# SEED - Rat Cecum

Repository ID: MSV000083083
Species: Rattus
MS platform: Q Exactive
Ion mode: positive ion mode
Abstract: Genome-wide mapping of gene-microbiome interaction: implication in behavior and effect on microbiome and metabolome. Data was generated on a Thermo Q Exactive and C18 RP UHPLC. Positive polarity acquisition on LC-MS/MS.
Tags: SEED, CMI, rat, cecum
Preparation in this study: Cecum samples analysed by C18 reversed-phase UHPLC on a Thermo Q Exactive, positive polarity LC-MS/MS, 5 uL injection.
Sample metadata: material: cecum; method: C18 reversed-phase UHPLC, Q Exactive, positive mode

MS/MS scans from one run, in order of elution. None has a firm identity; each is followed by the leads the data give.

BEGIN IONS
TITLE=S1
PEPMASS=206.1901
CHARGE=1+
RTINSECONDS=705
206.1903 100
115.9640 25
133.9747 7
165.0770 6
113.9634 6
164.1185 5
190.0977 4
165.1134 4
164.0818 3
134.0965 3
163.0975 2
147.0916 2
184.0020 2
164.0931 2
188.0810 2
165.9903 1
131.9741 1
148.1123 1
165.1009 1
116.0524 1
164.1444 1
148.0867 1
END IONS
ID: By mass alone: 148.1123 C10H14N+, 134.0965 C9H12N+. No confident formula. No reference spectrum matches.

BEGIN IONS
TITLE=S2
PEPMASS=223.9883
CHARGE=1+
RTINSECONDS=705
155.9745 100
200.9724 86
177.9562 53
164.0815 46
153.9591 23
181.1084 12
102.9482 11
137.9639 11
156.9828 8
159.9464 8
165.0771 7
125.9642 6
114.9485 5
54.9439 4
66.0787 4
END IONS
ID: Reads as inorganic or metal-containing ion. (p = 0.80)

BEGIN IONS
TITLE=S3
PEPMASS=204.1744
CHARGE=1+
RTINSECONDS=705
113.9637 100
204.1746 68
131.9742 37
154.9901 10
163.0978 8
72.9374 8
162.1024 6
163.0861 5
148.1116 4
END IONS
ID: Ion formula probably C14H22N+. This scan alone may not settle the call. Much of the strong signal is not assigned to this ion.

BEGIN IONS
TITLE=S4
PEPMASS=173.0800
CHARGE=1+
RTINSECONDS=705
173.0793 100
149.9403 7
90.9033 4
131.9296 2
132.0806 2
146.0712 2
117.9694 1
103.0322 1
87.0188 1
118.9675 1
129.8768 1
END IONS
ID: No confident formula. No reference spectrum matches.

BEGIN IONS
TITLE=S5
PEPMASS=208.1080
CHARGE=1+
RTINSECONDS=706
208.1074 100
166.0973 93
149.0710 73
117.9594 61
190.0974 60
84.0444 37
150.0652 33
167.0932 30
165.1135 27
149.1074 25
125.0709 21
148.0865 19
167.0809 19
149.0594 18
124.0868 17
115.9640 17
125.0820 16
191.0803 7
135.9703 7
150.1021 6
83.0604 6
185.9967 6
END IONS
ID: Ion formula probably C10H14N3O2+. (p = 0.52).
Ranked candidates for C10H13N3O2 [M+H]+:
  N-(3-acetamido-5-aminophenyl)acetamide, CC(=O)Nc1cc(N)cc(NC(C)=O)c1, p=10%
  N-(3-acetamido-4-aminophenyl)acetamide, CC(=O)Nc1ccc(N)c(NC(C)=O)c1, p=5%
  N-(4-acetamido-3-aminophenyl)acetamide, CC(=O)Nc1ccc(NC(C)=O)c(N)c1, p=3%
  not listed, p=82%
Peak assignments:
  m/z 83.0604 C4H7N2+
  m/z 84.0444 C4H6NO+
  m/z 124.0868 C6H10N3+
  m/z 125.0709 C6H9N2O+
  m/z 148.0865 C8H10N3+
  m/z 149.0594 C9H9O2+
  m/z 149.0710 C8H9N2O+
  m/z 149.1074 C9H13N2+
  m/z 150.0652 C7H8N3O+
  m/z 150.1021 C8H12N3+
  m/z 166.0973 C8H12N3O+
  m/z 167.0809 C8H11N2O2+
  m/z 167.0932 C9H13NO2+•
  m/z 190.0974 C10H12N3O+
  m/z 208.1074 C10H14N3O2+ (precursor)

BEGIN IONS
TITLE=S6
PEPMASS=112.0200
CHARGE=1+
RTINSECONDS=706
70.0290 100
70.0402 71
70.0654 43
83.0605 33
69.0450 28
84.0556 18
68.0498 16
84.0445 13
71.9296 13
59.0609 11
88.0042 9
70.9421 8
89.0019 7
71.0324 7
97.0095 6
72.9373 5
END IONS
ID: No confident formula. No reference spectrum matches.

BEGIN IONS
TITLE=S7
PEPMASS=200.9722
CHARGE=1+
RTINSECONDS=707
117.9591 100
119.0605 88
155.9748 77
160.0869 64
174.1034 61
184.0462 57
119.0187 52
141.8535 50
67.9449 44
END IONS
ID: Reads as inorganic or metal-containing ion. This scan alone may not settle the call. (p = 0.78)

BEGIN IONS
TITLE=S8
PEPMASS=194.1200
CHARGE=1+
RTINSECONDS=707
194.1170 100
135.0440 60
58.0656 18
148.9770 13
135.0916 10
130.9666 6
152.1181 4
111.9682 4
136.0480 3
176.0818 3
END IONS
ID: By mass alone: 58.0656 C3H8N+. No confident formula. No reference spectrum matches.

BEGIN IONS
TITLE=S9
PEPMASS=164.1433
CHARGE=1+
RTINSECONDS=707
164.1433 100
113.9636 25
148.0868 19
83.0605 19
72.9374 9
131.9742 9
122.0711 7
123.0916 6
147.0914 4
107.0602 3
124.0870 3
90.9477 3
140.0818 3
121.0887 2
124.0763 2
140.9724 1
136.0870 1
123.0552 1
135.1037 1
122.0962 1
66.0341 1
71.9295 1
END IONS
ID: Reads as inorganic or metal-containing ion. This scan alone may not settle the call. (p = 0.78)

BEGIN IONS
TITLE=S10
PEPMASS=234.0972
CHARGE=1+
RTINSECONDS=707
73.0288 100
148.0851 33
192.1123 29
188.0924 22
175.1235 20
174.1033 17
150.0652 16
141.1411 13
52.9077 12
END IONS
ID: Ion formula probably C9H16NO6+.

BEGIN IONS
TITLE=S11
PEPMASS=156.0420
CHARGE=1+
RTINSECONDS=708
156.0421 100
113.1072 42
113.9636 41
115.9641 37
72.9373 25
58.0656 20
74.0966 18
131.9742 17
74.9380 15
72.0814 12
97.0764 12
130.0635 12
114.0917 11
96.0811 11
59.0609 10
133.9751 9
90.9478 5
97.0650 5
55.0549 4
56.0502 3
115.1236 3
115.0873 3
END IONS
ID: Reads as inorganic or metal-containing ion. This scan alone may not settle the call. (p = 0.78)

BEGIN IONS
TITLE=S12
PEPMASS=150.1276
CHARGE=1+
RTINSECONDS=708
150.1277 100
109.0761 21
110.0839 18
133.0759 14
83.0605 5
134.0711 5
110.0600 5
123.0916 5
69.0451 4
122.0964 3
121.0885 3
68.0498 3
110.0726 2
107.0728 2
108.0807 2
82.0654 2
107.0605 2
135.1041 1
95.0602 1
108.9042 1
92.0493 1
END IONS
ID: Ion formula C10H16N+; adduct and structure open.

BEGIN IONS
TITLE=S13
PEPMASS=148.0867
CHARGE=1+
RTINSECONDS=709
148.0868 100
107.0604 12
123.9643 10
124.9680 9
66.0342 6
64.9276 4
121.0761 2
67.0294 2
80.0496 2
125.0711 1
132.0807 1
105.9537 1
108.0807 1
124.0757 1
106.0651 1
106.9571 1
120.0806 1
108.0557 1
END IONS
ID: Ion formula C8H10N3+; adduct and structure open.

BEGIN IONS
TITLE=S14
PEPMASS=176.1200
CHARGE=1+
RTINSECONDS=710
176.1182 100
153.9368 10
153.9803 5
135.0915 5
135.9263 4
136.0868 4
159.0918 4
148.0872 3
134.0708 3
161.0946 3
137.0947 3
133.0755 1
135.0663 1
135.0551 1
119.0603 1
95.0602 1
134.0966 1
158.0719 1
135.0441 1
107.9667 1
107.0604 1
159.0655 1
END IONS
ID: Ion formula probably C10H14N3+. (p = 0.86).
Peak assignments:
  m/z 95.0602 C5H7N2+
  m/z 107.0604 C6H7N2+
  m/z 119.0603 C7H7N2+
  m/z 133.0755 C8H9N2+
  m/z 134.0708 C7H8N3+
  m/z 134.0966 C9H12N+
  m/z 135.0915 C8H11N2+
  m/z 136.0868 C7H10N3+
  m/z 137.0947 C7H11N3+•
  m/z 148.0872 C8H10N3+
  m/z 159.0918 C10H11N2+
  m/z 161.0946 C9H11N3+•
  m/z 176.1182 C10H14N3+ (precursor)

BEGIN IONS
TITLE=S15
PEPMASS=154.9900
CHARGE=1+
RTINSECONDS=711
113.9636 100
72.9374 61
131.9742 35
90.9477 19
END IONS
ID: Reads as inorganic or metal-containing ion. (p = 0.80)

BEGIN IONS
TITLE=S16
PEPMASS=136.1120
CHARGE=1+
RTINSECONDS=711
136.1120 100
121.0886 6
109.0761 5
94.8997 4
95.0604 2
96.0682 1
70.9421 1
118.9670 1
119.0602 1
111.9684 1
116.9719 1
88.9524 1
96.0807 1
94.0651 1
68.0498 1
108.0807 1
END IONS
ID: Ion formula probably C9H14N+.

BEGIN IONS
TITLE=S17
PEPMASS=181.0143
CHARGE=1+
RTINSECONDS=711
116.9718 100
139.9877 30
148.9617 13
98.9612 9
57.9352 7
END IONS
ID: Reads as inorganic or metal-containing ion. (p = 0.80)

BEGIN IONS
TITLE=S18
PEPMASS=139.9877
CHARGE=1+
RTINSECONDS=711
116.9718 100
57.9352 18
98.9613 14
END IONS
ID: Reads as inorganic or metal-containing ion. (p = 0.80)

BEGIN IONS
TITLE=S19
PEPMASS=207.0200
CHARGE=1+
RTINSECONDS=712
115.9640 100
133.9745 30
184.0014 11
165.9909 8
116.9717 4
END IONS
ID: Reads as inorganic or metal-containing ion. This scan alone may not settle the call. (p = 0.78)

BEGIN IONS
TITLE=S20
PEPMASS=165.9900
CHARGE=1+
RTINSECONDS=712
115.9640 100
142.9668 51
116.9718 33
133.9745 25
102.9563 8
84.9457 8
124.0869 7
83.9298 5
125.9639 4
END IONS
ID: Reads as inorganic or metal-containing ion. (p = 0.80)

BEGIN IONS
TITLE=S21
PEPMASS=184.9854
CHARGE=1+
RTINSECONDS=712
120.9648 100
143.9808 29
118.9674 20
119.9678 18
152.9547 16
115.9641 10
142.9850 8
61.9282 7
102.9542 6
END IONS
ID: Reads as inorganic or metal-containing ion. (p = 0.80)

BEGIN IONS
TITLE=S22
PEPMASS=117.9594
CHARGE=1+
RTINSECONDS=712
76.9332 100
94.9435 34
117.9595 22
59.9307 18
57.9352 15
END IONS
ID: Reads as inorganic or metal-containing ion. (p = 0.80)
